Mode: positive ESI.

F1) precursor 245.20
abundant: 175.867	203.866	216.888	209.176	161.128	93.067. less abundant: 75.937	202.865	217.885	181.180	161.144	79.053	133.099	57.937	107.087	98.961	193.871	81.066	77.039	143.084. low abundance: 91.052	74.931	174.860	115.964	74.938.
Likely inorganic or metal-containing ion. This scan alone may not settle the call. Observed at 984 s.

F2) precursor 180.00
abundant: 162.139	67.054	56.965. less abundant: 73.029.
Likely inorganic or metal-containing ion. This scan alone may not settle the call. Observed at 984 s.

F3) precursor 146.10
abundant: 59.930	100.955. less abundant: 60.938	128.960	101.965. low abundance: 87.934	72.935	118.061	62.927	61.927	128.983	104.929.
Likely inorganic or metal-containing ion. Observed at 983 s.

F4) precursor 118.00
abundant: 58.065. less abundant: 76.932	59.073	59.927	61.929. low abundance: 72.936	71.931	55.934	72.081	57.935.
Likely inorganic or metal-containing ion. This scan alone may not settle the call. Observed at 983 s.

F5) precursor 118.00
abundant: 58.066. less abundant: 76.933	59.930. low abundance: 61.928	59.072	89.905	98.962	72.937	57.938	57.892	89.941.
Likely inorganic or metal-containing ion. This scan alone may not settle the call. Observed at 986 s.

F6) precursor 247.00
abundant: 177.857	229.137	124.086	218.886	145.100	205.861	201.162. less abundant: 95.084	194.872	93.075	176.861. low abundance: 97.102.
Likely inorganic or metal-containing ion. This scan alone may not settle the call. Observed at 984 s.

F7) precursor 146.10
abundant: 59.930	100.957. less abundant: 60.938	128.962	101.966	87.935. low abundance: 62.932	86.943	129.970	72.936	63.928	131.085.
Likely inorganic or metal-containing ion. Observed at 985 s.

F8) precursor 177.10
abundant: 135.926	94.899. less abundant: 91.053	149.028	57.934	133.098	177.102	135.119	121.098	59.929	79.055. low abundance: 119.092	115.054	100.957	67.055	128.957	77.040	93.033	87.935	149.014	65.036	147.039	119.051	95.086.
Small ions: 79.055 C6H7+. Observed at 983 s.

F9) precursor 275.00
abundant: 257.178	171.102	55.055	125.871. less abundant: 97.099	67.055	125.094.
Likely inorganic or metal-containing ion. This scan alone may not settle the call. Observed at 984 s.

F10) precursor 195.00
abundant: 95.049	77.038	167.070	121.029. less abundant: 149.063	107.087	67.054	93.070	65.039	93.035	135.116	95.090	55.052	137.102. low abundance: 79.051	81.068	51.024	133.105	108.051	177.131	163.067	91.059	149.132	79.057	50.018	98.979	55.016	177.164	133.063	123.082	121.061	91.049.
No annotation. Observed at 984 s.

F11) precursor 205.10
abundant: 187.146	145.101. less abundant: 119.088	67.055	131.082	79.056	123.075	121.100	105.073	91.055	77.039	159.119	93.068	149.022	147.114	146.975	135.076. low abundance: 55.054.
Small ions: 91.055 C7H7+, 55.054 C4H7+. Possible markers: 91.055 (benzyl or tropylium). Observed at 983 s.

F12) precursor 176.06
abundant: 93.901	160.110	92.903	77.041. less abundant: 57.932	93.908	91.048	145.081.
Likely inorganic or metal-containing ion. This scan alone may not settle the call. Observed at 984 s.

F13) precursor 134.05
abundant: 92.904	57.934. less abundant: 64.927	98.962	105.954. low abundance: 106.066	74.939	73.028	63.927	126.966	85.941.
Likely inorganic or metal-containing ion. Observed at 985 s.

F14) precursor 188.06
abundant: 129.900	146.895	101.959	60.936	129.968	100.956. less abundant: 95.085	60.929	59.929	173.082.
Likely inorganic or metal-containing ion. This scan alone may not settle the call. Observed at 985 s.

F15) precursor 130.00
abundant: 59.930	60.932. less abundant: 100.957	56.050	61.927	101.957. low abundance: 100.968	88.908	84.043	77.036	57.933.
Likely inorganic or metal-containing ion. Observed at 983 s.

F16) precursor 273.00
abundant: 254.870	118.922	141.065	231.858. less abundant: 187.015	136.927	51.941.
Likely inorganic or metal-containing ion. This scan alone may not settle the call. Observed at 984 s.

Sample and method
Source: Mus musculus
MS platform: ABI Sciex 5600 TripleTOF
Treatment: none (chow diet)
Genotype: wild type
Material: serum
Dataset: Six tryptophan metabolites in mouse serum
